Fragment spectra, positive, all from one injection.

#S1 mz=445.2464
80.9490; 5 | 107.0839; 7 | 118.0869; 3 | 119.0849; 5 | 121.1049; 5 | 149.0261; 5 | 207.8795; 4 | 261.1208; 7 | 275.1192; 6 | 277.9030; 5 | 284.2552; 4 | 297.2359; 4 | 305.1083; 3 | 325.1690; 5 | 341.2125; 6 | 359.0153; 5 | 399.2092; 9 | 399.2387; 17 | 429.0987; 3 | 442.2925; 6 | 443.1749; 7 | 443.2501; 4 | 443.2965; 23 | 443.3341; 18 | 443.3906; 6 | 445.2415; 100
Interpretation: Precursor loses CH2O2 to 399.2387. Small ions: 119.0849 C9H11+, 118.0869 C5H12NO2+. Retention 554 s.

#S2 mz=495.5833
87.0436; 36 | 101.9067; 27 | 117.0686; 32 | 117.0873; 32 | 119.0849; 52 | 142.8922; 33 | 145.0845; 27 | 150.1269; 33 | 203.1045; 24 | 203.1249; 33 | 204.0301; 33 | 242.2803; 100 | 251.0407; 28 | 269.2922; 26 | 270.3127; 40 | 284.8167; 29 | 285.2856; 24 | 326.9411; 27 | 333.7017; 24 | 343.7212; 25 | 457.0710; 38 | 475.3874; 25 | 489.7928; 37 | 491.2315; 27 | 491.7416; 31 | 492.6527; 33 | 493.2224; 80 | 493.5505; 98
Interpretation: Small ions: 150.1269 C10H16N+, 119.0849 C9H11+, 87.0436 C4H7O2+. Retention 564 s.

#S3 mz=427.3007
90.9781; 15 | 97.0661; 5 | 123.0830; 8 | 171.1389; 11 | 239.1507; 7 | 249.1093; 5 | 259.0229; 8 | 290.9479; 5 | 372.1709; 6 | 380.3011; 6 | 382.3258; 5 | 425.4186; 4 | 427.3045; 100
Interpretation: Ion formula probably C22H44NaO6+. A better scan would help confirm this. Retention 574 s.

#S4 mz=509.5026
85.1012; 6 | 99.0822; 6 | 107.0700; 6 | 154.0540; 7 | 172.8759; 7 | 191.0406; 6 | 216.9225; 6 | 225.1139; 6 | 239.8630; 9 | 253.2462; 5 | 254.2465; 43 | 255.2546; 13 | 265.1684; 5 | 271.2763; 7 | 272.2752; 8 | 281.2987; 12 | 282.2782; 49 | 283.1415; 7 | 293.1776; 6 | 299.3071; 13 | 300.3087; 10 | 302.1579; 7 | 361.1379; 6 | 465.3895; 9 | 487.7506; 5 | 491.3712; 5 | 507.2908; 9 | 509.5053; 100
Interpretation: Ion formula probably C32H65N2O2+. A better scan would help confirm this. Retention 580 s.

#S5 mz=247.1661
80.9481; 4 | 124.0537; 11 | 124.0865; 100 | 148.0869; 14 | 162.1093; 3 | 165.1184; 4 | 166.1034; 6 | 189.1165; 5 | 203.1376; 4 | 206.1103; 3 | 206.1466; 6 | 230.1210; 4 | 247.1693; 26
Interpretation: Ion formula C11H23N2O4+; adduct and structure open. A better scan would help confirm this. Much of the strong signal is not assigned to this ion. Retention 581 s.

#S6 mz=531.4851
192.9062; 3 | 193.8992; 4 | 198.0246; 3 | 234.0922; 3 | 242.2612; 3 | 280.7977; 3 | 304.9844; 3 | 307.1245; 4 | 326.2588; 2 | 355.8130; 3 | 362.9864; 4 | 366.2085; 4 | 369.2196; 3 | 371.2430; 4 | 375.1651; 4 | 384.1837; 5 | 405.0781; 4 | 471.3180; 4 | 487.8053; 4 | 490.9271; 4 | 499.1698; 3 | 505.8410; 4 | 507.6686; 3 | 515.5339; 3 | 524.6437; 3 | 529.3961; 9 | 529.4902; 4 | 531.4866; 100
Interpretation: Ion formula probably C32H64N2NaO2+. This ion alone may not settle the call. Retention 581 s.

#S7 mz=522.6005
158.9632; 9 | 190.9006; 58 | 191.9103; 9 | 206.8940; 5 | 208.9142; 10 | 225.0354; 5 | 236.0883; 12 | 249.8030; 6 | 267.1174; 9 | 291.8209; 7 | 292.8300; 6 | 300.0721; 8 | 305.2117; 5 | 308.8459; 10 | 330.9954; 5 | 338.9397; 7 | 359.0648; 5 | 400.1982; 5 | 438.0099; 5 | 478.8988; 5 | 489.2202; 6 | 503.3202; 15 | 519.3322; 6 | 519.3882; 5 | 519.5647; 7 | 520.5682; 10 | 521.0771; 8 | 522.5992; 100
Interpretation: Ion formula probably C36H76N+. A better scan would help confirm this. Much of the strong signal is not assigned to this ion. Retention 582 s.

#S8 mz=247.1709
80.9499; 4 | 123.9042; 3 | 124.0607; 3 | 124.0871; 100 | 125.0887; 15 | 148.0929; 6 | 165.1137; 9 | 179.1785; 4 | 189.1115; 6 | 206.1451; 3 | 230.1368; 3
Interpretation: Ion formula probably C16H23O2+. A better scan would help confirm this. Confidence 0.56. Retention 582 s.

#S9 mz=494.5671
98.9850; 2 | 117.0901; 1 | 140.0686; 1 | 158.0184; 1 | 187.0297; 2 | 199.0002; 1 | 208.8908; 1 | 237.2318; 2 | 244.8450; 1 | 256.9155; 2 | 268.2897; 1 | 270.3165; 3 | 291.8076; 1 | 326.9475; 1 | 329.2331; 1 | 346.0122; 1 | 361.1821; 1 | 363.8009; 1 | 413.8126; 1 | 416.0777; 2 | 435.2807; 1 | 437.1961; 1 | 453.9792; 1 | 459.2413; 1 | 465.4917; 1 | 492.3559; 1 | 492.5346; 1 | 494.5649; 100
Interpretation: Ion formula probably C34H72N+. Retention 595 s.

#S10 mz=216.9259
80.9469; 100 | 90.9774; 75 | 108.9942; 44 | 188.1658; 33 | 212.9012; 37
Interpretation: Likely inorganic or metal-containing ion. A better scan would help confirm this. Confidence 0.74. Retention 604 s.

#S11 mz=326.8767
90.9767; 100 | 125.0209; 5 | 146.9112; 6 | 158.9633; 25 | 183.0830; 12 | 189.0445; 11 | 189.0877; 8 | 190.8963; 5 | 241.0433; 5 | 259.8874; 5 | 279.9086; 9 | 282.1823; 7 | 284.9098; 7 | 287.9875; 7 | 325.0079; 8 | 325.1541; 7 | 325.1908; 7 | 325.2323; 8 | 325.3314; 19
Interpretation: Probably not a sample metabolite as such: salt cluster ion, C2H4O4Cl2F3Na3K+. A better scan would help confirm this. Confidence 0.95. Retention 609 s.

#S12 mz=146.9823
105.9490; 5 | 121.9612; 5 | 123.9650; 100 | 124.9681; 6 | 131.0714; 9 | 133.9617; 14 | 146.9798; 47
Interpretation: Likely inorganic or metal-containing ion. Confidence 0.80. Retention 610 s.

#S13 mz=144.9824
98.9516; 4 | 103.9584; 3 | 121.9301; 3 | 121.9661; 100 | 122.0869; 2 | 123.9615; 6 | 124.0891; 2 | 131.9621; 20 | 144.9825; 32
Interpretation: Likely inorganic or metal-containing ion. Confidence 0.80. Retention 616 s.

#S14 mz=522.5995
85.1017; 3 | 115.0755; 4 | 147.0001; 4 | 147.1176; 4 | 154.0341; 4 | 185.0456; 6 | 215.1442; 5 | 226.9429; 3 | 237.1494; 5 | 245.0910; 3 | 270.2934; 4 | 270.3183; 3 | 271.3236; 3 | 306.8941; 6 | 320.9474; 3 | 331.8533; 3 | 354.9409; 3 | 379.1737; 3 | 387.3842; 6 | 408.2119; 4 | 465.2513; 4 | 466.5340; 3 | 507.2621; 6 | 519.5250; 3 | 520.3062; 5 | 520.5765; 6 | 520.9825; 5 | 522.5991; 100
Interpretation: Ion formula probably C36H76N+. A better scan would help confirm this. Retention 616 s.

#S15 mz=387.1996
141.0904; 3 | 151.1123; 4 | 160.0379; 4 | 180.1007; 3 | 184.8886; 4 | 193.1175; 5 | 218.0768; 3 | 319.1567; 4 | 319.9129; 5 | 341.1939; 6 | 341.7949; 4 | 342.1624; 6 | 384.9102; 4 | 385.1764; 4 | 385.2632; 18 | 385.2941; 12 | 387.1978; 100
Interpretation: Precursor loses CH2O2 to 341.1939. Small ions: 151.1123 C10H15O+. Retention 620 s.

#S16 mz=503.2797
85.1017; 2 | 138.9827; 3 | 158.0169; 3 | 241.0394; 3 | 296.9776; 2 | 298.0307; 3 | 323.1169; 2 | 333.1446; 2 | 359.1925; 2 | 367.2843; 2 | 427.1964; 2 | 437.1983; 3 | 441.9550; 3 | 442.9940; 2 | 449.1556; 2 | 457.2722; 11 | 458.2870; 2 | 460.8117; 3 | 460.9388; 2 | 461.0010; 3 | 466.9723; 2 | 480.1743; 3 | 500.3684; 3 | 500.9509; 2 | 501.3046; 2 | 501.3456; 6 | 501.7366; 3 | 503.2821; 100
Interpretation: Precursor loses CH2O2 to 457.2722. Small ions: 85.1017 C6H13+. Retention 621 s.

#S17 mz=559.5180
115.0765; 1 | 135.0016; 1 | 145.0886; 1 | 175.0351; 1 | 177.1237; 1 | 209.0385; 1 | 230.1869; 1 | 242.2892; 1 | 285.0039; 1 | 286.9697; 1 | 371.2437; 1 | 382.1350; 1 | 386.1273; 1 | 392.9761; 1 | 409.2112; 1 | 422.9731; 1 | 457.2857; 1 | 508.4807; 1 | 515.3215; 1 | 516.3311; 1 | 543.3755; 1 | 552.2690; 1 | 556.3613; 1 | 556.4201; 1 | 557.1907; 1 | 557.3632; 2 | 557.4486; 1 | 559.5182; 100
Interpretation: Ion formula probably C34H68N2NaO2+. This ion alone may not settle the call. Retention 624 s.

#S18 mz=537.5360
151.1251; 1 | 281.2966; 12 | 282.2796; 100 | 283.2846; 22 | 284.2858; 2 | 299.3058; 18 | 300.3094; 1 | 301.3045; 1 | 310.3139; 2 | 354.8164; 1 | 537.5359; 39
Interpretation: [M+H]+ of C34H68N2O2; a weak lead is N-[2-(hexadecanoylamino)ethyl]hexadecanamide, CCCCCCCCCCCCCCCC(=O)NCCNC(=O)CCCCCCCCCCCCCCC or something close to it. Class: Fatty Acyls. Confidence 0.68. Retention 625 s.
Peak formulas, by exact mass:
- m/z 537.5359 C34H69N2O2+ (precursor)
- m/z 299.3058 C18H39N2O+
- m/z 282.2796 C18H36NO+
Possible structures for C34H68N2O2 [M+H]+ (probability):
- N-[2-(hexadecanoylamino)ethyl]hexadecanamide, CCCCCCCCCCCCCCCC(=O)NCCNC(=O)CCCCCCCCCCCCCCC (0.68)
- none of these (0.32)

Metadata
Mass spectrometer: maXis
Study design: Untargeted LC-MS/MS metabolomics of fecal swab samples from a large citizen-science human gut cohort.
Run type: blank
Title: AmericanGut3K dataset
Tags: Fecal
